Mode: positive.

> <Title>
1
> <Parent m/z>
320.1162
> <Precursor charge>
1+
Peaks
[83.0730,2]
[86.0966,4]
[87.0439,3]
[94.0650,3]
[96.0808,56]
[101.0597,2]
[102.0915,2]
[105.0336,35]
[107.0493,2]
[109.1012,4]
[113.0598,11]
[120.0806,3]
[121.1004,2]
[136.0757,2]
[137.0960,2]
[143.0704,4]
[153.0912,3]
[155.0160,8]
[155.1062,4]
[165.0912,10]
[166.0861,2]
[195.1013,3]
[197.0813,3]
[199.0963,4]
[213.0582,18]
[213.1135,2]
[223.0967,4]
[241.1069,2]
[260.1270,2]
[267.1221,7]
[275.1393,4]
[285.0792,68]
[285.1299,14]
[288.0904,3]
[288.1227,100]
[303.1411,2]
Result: Mass differences fit H2O + NH3 to 285.0792. Small ions: 113.0598 C6H9O2+, 96.0808 C6H10N+. It comes off at 2.4 min.

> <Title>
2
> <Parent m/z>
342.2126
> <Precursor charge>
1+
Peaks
[86.0602,3]
[86.0965,4] <C5H12N+>
[87.0442,51] <C4H7O2+>
[89.0598,10] <C4H9O2+>
[101.0598,100] <C5H9O2+>
[103.0390,2]
[103.0754,13] <C5H11O2+>
[111.0443,1]
[113.0597,81] <C6H9O2+>
[114.0632,3]
[127.0754,3]
[129.0547,33] <C6H9O3+>
[131.0703,9] <C6H11O3+>
[133.0859,11] <C6H13O3+>
[145.0860,81] <C7H13O3+>
[147.1018,2]
[155.0703,7] <C8H11O3+>
[157.0852,1]
[163.0968,1]
[172.1518,2]
[173.0807,24] <C8H13O4+>
[175.0965,11] <C8H15O4+>
[189.1120,8]
[207.1230,5] <C9H19O5+>
[233.1382,5] <C11H21O5+>
[261.1332,57] <C12H21O6+>
[275.1484,10] <C13H23O6+>
[292.1760,5] <C13H26NO6+>
[293.1595,29] <C13H25O7+>
[312.1891,5]
Result: Ion formula probably C14H32NO8+. It comes off at 2.4 min.

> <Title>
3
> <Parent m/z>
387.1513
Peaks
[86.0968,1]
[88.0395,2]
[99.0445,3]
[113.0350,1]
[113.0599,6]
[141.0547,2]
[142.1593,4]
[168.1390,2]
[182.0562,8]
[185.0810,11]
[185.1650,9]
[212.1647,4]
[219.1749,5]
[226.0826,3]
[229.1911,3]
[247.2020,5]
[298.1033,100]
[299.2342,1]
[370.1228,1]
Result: Tentative formulas, best first: C15H23N4O8+, score 0.78. The first would be C15H22N4O8 as [M+H]+. Under C15H23N4O8+: main product ions: 298.1033 C12H16N3O6+, 212.1647 C12H22NO2+, 185.0810 C9H13O4+, 182.0562 C7H8N3O3+, 113.0599 C6H9O2+. It comes off at 2.7 min.

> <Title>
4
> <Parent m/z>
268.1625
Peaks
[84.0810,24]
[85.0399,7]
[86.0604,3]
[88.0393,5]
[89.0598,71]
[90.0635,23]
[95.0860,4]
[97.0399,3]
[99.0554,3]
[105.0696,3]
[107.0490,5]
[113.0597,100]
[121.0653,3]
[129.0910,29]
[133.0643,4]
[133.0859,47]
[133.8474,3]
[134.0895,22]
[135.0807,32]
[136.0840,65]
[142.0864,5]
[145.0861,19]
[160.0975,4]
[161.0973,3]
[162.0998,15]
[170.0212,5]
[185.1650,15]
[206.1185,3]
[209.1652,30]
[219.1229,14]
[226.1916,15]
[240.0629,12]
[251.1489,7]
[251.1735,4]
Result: Small ions: 145.0861 C7H13O3+, 129.0910 C7H13O2+, 113.0597 C6H9O2+, 89.0598 C4H9O2+, 85.0399 C3H5N2O+, 84.0810 C5H10N+. It comes off at 2.6 min.

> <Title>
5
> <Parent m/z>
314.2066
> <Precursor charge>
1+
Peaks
[85.0398,15] <C3H5N2O+>
[86.0966,2]
[87.0442,2]
[88.0396,4]
[97.0398,4]
[111.0550,1]
[113.0598,10] <C6H9O2+>
[114.0630,3]
[121.0649,5] <C8H9O+>
[129.0550,3]
[131.0703,3]
[145.0285,5] <C9H5O2+>
[153.1024,2]
[177.0548,15]
[209.1654,3]
[226.1913,2]
[252.1708,100] <C13H22N3O2+>
Result: Ion formula probably C15H28N3O4+. Another ion of the same compound would help confirm this. It comes off at 2.7 min.

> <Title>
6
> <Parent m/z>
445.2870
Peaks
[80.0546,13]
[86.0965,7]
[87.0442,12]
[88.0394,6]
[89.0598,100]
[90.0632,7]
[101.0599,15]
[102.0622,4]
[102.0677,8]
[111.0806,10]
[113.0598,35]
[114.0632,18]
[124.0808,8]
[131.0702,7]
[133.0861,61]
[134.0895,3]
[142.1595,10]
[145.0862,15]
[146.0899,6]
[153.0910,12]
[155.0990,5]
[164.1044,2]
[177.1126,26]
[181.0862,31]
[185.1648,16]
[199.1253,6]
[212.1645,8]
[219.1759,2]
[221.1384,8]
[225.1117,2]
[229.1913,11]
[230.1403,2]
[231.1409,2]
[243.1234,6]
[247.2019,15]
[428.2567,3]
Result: Small ions: 145.0862 C7H13O3+, 142.1595 C9H20N+, 133.0861 C6H13O3+, 113.0598 C6H9O2+, 111.0806 C7H11O+, 101.0599 C5H9O2+, 89.0598 C4H9O2+, 88.0394 C3H6NO2+, 87.0442 C4H7O2+, 86.0965 C5H12N+. It comes off at 2.7 min.

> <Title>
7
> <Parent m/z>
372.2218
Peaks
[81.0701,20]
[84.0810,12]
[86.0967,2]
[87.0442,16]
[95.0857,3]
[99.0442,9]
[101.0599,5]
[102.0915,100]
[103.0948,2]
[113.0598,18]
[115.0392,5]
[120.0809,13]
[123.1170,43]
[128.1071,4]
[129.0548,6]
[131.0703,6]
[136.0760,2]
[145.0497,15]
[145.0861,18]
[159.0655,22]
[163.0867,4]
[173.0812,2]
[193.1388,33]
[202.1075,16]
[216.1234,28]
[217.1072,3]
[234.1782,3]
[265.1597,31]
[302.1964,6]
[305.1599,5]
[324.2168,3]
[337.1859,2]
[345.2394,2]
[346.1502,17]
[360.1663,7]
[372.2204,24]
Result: Small ions: 145.0861 C7H13O3+, 131.0703 C6H11O3+, 129.0548 C6H9O3+, 123.1170 C9H15+, 120.0809 C8H10N+, 113.0598 C6H9O2+, 102.0915 C5H12NO+, 101.0599 C5H9O2+, 99.0442 C5H7O2+, 87.0442 C4H7O2+, 84.0810 C5H10N+, 81.0701 C6H9+. It comes off at 2.4 min.

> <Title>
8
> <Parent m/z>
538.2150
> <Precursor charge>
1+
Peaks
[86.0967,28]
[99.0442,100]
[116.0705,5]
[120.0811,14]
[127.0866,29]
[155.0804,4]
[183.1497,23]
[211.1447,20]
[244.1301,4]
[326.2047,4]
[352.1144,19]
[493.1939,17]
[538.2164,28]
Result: Mass differences fit CH3NO to 493.1939. Small ions: 120.0811 C8H10N+, 99.0442 C5H7O2+, 86.0967 C5H12N+. It comes off at 2.5 min.

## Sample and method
Sample origin: Homo sapiens
Mass spectrometer: Q Exactive
Study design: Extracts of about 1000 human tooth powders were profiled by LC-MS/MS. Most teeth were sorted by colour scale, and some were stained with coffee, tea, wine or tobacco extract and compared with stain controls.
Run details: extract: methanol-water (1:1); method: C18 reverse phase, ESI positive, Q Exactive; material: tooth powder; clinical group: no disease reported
Data set: phase2 1000 teeth
